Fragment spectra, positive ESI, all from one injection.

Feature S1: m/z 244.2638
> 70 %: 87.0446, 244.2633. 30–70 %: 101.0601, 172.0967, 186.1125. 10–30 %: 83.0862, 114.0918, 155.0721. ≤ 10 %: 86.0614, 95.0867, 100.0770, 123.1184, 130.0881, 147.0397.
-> Not annotated. Retention 4.8 min.

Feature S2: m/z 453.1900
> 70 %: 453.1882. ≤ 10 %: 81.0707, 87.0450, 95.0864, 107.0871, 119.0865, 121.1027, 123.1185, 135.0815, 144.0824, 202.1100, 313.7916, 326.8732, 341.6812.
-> Ion formula probably C24H30NaO7+. A better scan would help confirm this. Retention 4.8 min.

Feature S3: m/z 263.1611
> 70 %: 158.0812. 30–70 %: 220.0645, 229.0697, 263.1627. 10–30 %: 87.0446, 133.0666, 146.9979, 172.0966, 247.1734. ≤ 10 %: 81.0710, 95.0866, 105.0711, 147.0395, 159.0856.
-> Ion formula probably C11H23N2O5+. A better scan would help confirm this. Retention 4.8 min.
Peaks: 263.1627 C11H23N2O5+ precursor; 172.0966 C8H14NO3+ (C3H9NO2 lost); 158.0812 C7H12NO3+; 105.0711 C8H9+; 95.0866 C7H11+; 87.0446 C4H7O2+

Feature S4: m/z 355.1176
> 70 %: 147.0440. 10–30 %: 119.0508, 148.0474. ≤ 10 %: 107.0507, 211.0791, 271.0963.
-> Likely formula C20H18O6 ([M+H]+, ion C20H19O6+). Likely class: Cinnamic acids and derivatives. Retention 4.8 min.
Peaks: 271.0963 C16H15O4+ (C4H4O2 lost); 147.0440 C9H7O2+

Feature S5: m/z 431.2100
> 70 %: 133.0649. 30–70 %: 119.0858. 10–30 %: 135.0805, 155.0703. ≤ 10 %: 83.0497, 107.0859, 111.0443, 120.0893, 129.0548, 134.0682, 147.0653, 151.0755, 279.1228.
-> Candidate ion formulas, none certain: C21H35O7S+, score 0.33. By mass alone: 119.0858 C9H11+, 107.0859 C8H11+. Retention 4.8 min.

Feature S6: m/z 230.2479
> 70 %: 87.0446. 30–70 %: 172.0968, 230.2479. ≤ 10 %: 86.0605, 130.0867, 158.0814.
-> Ion formula probably C14H32NO+. The call may need more than this one scan. Some main peaks are unassigned, so the spectrum may be mixed. Retention 4.8 min.

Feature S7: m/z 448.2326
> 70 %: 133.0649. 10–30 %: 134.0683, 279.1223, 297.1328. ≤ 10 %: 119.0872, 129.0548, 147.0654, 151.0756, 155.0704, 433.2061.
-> Likely formula C24H30O7 ([M+NH4]+, ion C24H34NO7+). Likely class: Benzene and substituted derivatives. Retention 4.9 min.
Peaks: 297.1328 C15H21O6+; 279.1223 C15H19O5+; 155.0704 C8H11O3+; 151.0756 C9H11O2+; 147.0654 C6H11O4+; 133.0649 C9H9O+; 129.0548 C6H9O3+

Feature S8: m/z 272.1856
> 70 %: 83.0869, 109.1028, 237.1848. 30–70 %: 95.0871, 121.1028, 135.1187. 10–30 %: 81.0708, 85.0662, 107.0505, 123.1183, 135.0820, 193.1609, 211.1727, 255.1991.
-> Ion formula probably C14H26NO4+. A better scan would help confirm this. Some main peaks are unassigned, so the spectrum may be mixed. Retention 4.9 min.

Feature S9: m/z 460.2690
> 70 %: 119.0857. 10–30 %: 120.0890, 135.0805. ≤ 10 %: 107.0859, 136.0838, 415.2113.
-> Ion formula probably C26H38NO6+. A better scan would help confirm this. Retention 4.9 min.
Peaks: 415.2113 C24H31O6+ (C2H7N lost); 135.0805 C9H11O+; 119.0857 C9H11+; 107.0859 C8H11+

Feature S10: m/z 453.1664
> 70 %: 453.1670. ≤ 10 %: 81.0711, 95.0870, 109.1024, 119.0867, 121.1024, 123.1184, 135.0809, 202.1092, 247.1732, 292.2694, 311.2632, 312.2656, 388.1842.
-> Ion formula probably C24H30KO6+. A better scan would help confirm this. Retention 4.9 min.

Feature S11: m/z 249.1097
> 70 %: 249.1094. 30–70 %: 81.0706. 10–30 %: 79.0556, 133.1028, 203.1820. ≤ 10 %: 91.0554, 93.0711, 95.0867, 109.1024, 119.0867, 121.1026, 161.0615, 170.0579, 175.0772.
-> Ion formula probably C12H18NaO4+. Retention 5.0 min.
Peaks: 249.1094 C12H18NaO4+ precursor; 170.0579 C8H10O4+•; 121.1026 C9H13+; 119.0867 C9H11+; 109.1024 C8H13+; 95.0867 C7H11+; 93.0711 C7H9+; 91.0554 C7H7+; 81.0706 C6H9+

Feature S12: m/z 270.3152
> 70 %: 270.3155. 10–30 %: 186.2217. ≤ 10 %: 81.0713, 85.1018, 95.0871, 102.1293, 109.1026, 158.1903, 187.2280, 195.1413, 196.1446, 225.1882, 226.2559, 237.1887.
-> The ion is C18H40N+. A better scan would help confirm this. Retention 5.0 min.
Peaks: 270.3155 C18H40N+ precursor; 186.2217 C12H28N+ (C6H12 lost); 158.1903 C10H24N+; 85.1018 C6H13+

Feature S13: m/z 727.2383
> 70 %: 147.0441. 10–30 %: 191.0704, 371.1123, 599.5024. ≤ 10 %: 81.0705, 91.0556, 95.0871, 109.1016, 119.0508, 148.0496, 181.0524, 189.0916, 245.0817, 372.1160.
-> Ion formula probably C40H39O13+. Retention 5.0 min.
Peaks: 371.1123 C20H19O7+; 245.0817 C14H13O4+; 191.0704 C11H11O3+; 147.0441 C9H7O2+; 81.0705 C6H9+

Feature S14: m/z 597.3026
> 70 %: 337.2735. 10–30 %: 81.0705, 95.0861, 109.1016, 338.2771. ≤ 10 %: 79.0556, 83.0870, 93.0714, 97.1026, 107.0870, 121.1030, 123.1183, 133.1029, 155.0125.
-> Probably LPI 18:2, C27H49O12P, as [M+H]+. Another ion of the same compound would help confirm this. Retention 5.0 min.
Peaks: 337.2735 C21H37O3+; 109.1016 C8H13+; 95.0861 C7H11+; 81.0705 C6H9+

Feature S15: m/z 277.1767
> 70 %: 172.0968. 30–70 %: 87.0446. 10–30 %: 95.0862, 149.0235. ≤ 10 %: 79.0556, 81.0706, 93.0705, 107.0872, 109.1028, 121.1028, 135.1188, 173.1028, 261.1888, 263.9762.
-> Ion formula probably C12H25N2O5+. A better scan would help confirm this. Retention 5.0 min.
Peaks: 172.0968 C8H14NO3+; 149.0235 C8H5O3+; 95.0862 C7H11+; 93.0705 C7H9+; 87.0446 C4H7O2+; 81.0706 C6H9+

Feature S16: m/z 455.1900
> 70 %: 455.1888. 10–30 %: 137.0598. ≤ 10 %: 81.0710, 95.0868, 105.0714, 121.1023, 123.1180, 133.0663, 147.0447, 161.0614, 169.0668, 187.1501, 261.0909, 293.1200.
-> [M+Na]+ of C20H32O10; best candidate, uncertain: 1,4,7,14,17,20-hexaoxacyclohexacosane-8,13,21,26-tetrone, O=C1CCCCC(=O)OCCOCCOC(=O)CCCCC(=O)OCCOCCO1. Likely class: Carboxylic acids and derivatives. Another ion of the same compound would help confirm this. Retention 5.0 min.
Peaks: 455.1888 C20H32NaO10+ precursor; 147.0447 C9H7O2+; 137.0598 C8H9O2+; 133.0663 C9H9O+; 123.1180 C9H15+; 121.1023 C9H13+; 95.0868 C7H11+; 81.0710 C6H9+

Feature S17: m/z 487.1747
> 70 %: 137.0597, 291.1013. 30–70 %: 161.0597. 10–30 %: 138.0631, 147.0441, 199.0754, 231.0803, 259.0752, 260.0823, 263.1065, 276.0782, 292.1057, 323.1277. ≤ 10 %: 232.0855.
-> Likely formula C29H26O7 ([M+H]+, ion C29H27O7+). Retention 5.0 min.
Peaks: 323.1277 C20H19O4+; 291.1013 C19H15O3+; 276.0782 C18H12O3+•; 263.1065 C18H15O2+; 259.0752 C18H11O2+; 231.0803 C17H11O+; 199.0754 C13H11O2+; 161.0597 C10H9O2+; 147.0441 C9H7O2+; 137.0597 C8H9O2+

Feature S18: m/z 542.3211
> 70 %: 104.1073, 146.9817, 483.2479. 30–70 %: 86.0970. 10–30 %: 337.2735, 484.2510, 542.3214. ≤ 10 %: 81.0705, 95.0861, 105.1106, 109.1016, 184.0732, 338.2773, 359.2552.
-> Likely formula C26H50NO7P ([M+Na]+, ion C26H50NNaO7P+). Likely class: Glycerophospholipids. Retention 5.1 min.
Peaks: 542.3214 C26H50NNaO7P+ precursor; 483.2479 C23H41NaO7P+ (C3H9N lost); 359.2552 C21H36NaO3+; 146.9817 C2H5NaO4P+; 104.1073 C5H14NO+; 95.0861 C7H11+; 86.0970 C5H12N+; 81.0705 C6H9+

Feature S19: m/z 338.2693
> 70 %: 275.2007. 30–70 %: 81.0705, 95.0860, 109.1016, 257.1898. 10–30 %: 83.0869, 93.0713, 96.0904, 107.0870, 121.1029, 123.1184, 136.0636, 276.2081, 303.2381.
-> Likely formula C20H32O3 ([M+NH4]+, ion C20H36NO3+). Retention 5.1 min.
Peaks: 276.2081 C18H28O2+•; 275.2007 C18H27O2+ (C2H9NO lost); 257.1898 C18H25O+ (C2H11NO2 lost); 109.1016 C8H13+; 95.0860 C7H11+; 81.0705 C6H9+

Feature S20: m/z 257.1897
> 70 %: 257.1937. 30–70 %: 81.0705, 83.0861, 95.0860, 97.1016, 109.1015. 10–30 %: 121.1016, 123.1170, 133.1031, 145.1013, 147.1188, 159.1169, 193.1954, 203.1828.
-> Candidate ion formulas, none certain: C18H25O+, score 0.91. If C18H25O+: fragment formulas: 159.1169 C12H15+, 145.1013 C11H13+, 123.1170 C9H15+, 121.1016 C9H13+, 109.1015 C8H13+, 97.1016 C7H13+, 95.0860 C7H11+, 83.0861 C6H11+, 81.0705 C6H9+. Retention 5.1 min.

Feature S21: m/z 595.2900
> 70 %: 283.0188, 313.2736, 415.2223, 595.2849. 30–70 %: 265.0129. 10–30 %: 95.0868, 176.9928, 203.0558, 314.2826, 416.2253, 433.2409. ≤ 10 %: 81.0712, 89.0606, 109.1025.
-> Probably LPI 16:0, C25H49O12P, as [M+Na]+. Retention 5.1 min.
Peaks: 595.2849 C25H49NaO12P+ precursor; 433.2409 C19H38NaO9+; 415.2223 C19H37NaO6P+; 313.2736 C19H37O3+; 283.0188 C6H13NaO9P+; 203.0558 C8H11O6+; 176.9928 C3H7NaO5P+; 109.1025 C8H13+; 95.0868 C7H11+; 89.0606 C4H9O2+

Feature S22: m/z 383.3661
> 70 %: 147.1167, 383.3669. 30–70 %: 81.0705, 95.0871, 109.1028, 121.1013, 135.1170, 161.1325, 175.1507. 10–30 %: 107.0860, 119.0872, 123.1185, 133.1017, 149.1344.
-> Ion formula probably C28H47+. A better scan would help confirm this. Retention 5.1 min.

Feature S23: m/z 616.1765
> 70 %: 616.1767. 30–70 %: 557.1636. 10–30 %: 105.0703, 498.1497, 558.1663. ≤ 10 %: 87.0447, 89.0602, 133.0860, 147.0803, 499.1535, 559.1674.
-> By mass alone: 105.0703 C8H9+, 89.0602 C4H9O2+. Retention 5.1 min.

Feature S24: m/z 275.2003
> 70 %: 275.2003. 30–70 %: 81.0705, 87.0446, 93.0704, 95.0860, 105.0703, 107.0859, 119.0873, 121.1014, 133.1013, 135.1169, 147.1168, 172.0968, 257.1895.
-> The ion is C18H27O2+. Retention 5.1 min.
Peaks: 275.2003 C18H27O2+ precursor; 257.1895 C18H25O+ (H2O lost); 147.1168 C11H15+; 135.1169 C10H15+; 133.1013 C10H13+; 121.1014 C9H13+; 107.0859 C8H11+; 105.0703 C8H9+; 95.0860 C7H11+; 93.0704 C7H9+; 87.0446 C4H7O2+; 81.0705 C6H9+

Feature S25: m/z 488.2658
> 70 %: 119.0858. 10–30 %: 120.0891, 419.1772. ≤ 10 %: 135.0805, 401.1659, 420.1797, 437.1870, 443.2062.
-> Ion formula probably C27H38NO7+. Retention 5.2 min.
Peaks: 443.2062 C25H31O7+ (C2H7N lost); 119.0858 C9H11+

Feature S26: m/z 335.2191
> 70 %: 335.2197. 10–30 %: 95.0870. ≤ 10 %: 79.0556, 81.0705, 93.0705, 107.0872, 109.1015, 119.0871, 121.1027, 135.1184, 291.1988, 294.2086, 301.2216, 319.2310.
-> The ion is C18H32NaO4+. A better scan would help confirm this. Retention 5.2 min.

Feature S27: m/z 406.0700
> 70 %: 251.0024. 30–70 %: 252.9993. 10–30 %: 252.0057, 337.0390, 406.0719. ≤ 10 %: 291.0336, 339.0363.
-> Likely Difenoconazole, CC1COC(Cn2cncn2)(c2ccc(Oc3ccc(Cl)cc3)cc2Cl)O1 (C19H17Cl2N3O3, [M+H]+). Likely class: Benzene and substituted derivatives. Retention 5.2 min.
Chance of each structure for C19H17Cl2N3O3 [M+H]+: 90% Difenoconazole, CC1COC(Cn2cncn2)(c2ccc(Oc3ccc(Cl)cc3)cc2Cl)O1; 10% something else

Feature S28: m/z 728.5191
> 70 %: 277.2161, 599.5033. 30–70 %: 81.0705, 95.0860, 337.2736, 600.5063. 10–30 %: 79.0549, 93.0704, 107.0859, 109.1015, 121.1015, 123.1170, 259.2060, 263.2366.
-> Ion formula probably C40H75NO8P+. Retention 5.2 min.
Chance of each structure for C40H71O8P [M+NH4]+: 13% CCCCCC=CCC=CCCCCCCCC(=O)OCC(COP(=O)(O)OC)OC(=O)CCCCCCCC=CCC=CCCCCC; 87% something else
Peaks: 599.5033 C39H67O4+; 337.2736 C21H37O3+; 277.2161 C18H29O2+; 263.2366 C18H31O+; 259.2060 C18H27O+; 123.1170 C9H15+; 121.1015 C9H13+; 109.1015 C8H13+; 107.0859 C8H11+; 95.0860 C7H11+; 93.0704 C7H9+; 81.0705 C6H9+; 79.0549 C6H7+

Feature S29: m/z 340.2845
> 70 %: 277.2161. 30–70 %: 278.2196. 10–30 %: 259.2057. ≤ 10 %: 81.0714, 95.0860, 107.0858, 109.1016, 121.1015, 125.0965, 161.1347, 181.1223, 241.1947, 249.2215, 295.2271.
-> Likely formula C20H34O3 ([M+NH4]+, ion C20H38NO3+). Retention 5.2 min.
Peaks: 295.2271 C18H31O3+ (C2H7N lost); 277.2161 C18H29O2+ (C2H9NO lost); 259.2057 C18H27O+ (C2H11NO2 lost); 249.2215 C17H29O+ (C3H9NO2 lost); 241.1947 C18H25+ (C2H13NO3 lost); 181.1223 C11H17O2+; 125.0965 C8H13O+; 121.1015 C9H13+; 109.1016 C8H13+; 107.0858 C8H11+; 95.0860 C7H11+

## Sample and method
Organism or sample type: Zea mays
Acquired on: Q-Exactive
This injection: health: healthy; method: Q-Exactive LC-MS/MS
Title: 3D-Maize I
Tags: Maize, Metabolomics, LC-MS/MS
